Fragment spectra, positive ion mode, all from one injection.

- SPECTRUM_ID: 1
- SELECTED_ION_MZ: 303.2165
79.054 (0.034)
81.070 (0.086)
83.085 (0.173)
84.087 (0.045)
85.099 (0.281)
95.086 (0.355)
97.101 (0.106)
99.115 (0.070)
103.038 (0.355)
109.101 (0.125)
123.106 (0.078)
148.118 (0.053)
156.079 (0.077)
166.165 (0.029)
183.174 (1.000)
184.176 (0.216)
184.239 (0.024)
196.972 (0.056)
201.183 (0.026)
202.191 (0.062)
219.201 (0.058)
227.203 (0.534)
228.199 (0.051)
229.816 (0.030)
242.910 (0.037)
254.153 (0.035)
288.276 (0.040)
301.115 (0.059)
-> C16H31O5+; most likely C16H30O5 as [M+H]+. No structure assigned. Likely class: Fatty Acyls. This scan alone may not settle the call. Confidence 0.93. RT = 4.6 min.
Ranked candidates for C16H30O5 [M+H]+: 0.17 2-(2-dodecanoyloxyethoxy)acetic acid, CCCCCCCCCCCC(=O)OCCOCC(=O)O | 0.83 none of these
Annotated peaks: 81.070 = C6H9+ | 83.085 = C6H11+ | 95.086 = C7H11+ | 97.101 = C7H13+ | 103.038 = C4H7O3+ | 109.101 = C8H13+ | 183.174 = C12H23O+

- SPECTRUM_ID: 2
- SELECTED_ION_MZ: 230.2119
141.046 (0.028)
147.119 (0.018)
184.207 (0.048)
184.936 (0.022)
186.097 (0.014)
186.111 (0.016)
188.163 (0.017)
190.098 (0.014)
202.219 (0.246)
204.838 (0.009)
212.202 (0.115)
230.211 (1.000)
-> The ion is C13H28NO2+. This scan alone may not settle the call. RT = 3.6 min

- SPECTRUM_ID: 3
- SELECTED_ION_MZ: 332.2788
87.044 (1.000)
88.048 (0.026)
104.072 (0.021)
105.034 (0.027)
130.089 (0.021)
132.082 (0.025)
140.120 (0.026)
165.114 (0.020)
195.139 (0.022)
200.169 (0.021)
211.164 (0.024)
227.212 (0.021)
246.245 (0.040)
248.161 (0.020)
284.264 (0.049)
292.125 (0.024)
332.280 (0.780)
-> Candidate ion formulas, none certain: C18H38NO4+, score 0.47. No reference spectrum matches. RT = 4.0 min

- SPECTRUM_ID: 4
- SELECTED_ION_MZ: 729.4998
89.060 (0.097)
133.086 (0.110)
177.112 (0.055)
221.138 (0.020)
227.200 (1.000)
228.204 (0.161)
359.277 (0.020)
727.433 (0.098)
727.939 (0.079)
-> [M+H]+ of C36H72O14; probably CCCCCCCCCCCC(=O)OCCOCCOCCOCCOCCOCCOCCOCCOCCOCCOCCOCCO or a near isomer. Likely class: Fatty Acyls. Confidence 0.74. RT = 4.2 min.
Ranked candidates for C36H72O14 [M+H]+: 0.74 CCCCCCCCCCCC(=O)OCCOCCOCCOCCOCCOCCOCCOCCOCCOCCOCCOCCO | 0.26 none of these
Annotated peaks: 89.060 = C4H9O2+ | 133.086 = C6H13O3+ | 177.112 = C8H17O4+ | 227.200 = C14H27O2+

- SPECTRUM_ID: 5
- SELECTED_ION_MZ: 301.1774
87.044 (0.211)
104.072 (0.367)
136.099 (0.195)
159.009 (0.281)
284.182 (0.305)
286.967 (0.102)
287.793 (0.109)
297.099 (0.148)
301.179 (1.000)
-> Best ion formula, uncertain: C17H26NaO3+. Another ion of the same compound would help confirm this. RT = 4.1 min

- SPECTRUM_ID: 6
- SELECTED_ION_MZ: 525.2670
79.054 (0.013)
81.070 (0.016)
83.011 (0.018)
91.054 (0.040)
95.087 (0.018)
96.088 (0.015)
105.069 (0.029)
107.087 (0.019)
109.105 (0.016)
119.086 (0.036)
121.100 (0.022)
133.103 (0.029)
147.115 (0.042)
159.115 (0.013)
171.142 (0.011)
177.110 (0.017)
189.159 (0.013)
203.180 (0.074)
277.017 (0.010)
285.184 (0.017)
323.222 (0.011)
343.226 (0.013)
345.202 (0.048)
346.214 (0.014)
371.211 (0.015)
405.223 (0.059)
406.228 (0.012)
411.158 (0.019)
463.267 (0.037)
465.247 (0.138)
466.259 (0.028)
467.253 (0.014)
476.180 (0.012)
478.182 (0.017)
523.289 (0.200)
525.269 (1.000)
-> Best ion formula, uncertain: C25H42NaO10+. This scan alone may not settle the call. Confidence 0.81. RT = 3.9 min.
Annotated peaks: 79.054 = C6H7+ | 81.070 = C6H9+ | 83.011 = C2H4NaO2+ | 91.054 = C7H7+ | 105.069 = C8H9+ | 119.086 = C9H11+ | 121.100 = C9H13+ | 203.180 = C15H23+ | 323.222 = C19H31O4+ | 343.226 = C22H31O3+ | 345.202 = C19H30NaO4+ | 405.223 = C21H34NaO6+ | 463.267 = C24H40NaO7+ | 525.269 = C25H42NaO10+ (precursor)

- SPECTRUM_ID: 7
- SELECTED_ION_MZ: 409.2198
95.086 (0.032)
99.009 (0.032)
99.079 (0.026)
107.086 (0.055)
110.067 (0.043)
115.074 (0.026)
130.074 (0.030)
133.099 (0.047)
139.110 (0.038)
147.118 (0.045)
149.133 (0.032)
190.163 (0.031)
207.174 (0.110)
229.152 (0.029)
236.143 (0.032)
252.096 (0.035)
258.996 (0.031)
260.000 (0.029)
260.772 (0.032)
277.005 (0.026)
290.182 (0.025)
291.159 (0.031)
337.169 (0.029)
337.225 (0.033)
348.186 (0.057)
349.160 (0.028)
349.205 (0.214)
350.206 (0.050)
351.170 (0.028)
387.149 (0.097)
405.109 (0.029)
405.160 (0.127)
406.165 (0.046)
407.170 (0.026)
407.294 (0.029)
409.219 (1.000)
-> Best ion formula, uncertain: C20H34NaO7+. This scan alone may not settle the call. RT = 3.6 min

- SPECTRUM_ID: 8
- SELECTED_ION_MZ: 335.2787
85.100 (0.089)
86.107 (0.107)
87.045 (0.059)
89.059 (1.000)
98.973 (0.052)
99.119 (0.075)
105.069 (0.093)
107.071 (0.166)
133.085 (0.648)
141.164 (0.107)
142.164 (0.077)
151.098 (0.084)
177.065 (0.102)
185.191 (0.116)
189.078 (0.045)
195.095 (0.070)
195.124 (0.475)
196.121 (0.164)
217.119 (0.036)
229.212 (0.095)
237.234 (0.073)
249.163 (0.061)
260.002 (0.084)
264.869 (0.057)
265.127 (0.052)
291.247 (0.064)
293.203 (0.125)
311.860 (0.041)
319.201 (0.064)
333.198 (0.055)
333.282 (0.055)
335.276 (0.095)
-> C18H39O5+; most likely C18H38O5 as [M+H]+. No structure assigned. This scan alone may not settle the call. Confidence 0.81. RT = 4.1 min.
Ranked candidates for C18H38O5 [M+H]+: 0.27 2-[2-[2-(2-decoxyethoxy)ethoxy]ethoxy]ethanol, CCCCCCCCCCOCCOCCOCCOCCO | 0.05 2-[2-[2-[2-(3-methylnonoxy)ethoxy]ethoxy]ethoxy]ethanol, CCCCCCC(C)CCOCCOCCOCCOCCO | 0.05 2-[2-[2-[2-(2-methylnonoxy)ethoxy]ethoxy]ethoxy]ethanol, CCCCCCCC(C)COCCOCCOCCOCCO | 0.03 2-[2-[2-[2-(6-methylnonoxy)ethoxy]ethoxy]ethoxy]ethanol, CCCC(C)CCCCCOCCOCCOCCOCCO | 0.03 2-[2-[2-[2-(4-methylnonoxy)ethoxy]ethoxy]ethoxy]ethanol, CCCCCC(C)CCCOCCOCCOCCOCCO | 0.57 none of these
Annotated peaks: 87.045 = C4H7O2+ | 105.069 = C8H9+ | 107.071 = C4H11O3+ | 141.164 = C10H21+ | 185.191 = C12H25O+ | 335.276 = C18H39O5+ (precursor)

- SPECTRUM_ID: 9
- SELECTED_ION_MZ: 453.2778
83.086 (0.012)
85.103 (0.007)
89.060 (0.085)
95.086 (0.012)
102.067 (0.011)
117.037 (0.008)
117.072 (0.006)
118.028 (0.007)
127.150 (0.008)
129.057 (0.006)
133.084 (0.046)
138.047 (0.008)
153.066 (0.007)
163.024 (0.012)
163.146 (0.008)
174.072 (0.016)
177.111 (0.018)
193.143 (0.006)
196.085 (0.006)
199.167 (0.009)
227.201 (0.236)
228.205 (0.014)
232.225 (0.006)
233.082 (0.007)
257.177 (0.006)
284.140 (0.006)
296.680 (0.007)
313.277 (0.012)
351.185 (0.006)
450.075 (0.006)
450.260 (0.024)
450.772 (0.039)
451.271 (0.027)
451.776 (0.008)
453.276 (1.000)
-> Formula: undetermined. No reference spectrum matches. RT = 4.2 min

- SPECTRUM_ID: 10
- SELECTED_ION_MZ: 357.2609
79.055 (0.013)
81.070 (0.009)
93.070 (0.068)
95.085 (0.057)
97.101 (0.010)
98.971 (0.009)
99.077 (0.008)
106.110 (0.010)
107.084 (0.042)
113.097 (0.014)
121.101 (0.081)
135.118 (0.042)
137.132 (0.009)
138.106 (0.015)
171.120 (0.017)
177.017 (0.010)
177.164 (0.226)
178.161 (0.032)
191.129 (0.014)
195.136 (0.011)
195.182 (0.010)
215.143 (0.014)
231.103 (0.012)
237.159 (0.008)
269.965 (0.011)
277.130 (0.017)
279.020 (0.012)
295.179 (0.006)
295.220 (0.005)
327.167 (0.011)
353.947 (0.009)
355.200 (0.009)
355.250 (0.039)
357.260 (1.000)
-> Formula: undetermined. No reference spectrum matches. RT = 4.0 min

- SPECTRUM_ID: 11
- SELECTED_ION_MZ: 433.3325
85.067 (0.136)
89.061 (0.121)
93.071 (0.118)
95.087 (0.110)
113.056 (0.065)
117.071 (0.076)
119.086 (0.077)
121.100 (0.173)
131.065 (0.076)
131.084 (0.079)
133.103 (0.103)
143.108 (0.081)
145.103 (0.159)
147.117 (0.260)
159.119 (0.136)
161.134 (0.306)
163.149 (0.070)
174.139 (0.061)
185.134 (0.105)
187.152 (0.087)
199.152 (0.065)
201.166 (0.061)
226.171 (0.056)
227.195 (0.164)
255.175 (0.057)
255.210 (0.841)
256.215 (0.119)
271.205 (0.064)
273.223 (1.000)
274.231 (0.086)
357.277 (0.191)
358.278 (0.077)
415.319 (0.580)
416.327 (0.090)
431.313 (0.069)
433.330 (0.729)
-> Best ion formula, uncertain: C27H45O4+. This scan alone may not settle the call. RT = 4.6 min

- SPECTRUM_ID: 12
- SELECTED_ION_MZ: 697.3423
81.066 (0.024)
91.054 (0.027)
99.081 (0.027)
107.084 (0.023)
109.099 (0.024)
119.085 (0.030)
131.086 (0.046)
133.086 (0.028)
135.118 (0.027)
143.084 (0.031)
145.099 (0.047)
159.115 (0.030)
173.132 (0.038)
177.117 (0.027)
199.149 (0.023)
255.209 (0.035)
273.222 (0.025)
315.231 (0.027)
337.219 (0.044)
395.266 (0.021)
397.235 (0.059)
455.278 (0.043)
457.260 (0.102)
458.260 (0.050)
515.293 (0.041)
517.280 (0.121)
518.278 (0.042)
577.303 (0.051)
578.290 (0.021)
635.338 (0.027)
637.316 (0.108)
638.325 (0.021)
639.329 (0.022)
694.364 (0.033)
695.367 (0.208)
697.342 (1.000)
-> Losses from the precursor: C6H12O6 to 517.280. Formula: undetermined. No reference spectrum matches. RT = 4.0 min

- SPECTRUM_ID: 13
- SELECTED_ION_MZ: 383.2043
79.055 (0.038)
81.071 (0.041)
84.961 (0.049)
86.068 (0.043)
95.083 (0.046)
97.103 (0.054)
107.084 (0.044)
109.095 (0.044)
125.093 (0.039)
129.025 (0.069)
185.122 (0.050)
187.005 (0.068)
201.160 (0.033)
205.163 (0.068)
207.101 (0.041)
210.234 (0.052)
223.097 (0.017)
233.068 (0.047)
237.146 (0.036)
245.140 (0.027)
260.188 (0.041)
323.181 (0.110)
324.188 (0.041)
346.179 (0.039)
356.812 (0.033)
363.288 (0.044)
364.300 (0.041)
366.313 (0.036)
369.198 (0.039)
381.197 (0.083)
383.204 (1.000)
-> Best ion formula, uncertain: C18H32NaO7+. This spectrum alone may not be enough to confirm it. RT = 3.6 min

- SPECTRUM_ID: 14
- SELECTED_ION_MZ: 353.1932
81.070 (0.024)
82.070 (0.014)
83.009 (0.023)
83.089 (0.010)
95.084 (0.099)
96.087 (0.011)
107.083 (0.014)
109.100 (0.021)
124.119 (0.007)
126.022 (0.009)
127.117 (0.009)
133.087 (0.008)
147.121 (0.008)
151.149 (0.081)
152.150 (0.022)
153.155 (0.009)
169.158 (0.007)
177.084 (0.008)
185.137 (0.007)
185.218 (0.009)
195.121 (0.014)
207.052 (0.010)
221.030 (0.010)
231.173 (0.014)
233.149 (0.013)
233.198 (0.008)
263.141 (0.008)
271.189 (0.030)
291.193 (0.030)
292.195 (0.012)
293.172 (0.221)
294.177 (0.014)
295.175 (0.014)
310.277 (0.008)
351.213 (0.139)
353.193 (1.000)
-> Best ion formula, uncertain: C17H30NaO6+. This scan alone may not settle the call. RT = 4.0 min

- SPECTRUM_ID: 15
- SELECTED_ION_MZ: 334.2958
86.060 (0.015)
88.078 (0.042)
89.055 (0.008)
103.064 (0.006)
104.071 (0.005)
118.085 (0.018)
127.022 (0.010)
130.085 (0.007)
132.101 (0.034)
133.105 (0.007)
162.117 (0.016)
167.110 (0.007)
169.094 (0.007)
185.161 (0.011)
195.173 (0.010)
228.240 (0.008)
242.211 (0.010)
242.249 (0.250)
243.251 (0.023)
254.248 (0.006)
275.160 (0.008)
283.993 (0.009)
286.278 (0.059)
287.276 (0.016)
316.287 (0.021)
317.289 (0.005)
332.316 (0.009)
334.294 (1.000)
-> Best ion formula, uncertain: C18H40NO4+. This scan alone may not settle the call. RT = 3.7 min

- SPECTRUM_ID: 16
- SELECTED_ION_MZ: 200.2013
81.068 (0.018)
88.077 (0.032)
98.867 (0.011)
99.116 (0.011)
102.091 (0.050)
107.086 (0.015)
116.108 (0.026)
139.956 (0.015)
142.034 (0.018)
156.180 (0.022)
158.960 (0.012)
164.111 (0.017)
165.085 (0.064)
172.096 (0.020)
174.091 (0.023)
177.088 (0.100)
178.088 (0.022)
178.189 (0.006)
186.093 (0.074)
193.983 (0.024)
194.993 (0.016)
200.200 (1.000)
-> C12H26NO+; most likely C12H25NO as [M+H]+. No structure assigned. RT = 4.1 min

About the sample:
Sample origin: Homo sapiens
Instrument: maXis
Preparation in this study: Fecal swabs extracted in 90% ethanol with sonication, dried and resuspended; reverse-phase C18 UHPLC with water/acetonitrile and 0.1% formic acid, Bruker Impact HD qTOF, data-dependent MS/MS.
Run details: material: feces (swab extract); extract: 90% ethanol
Study: AMG 500 09202016
Repository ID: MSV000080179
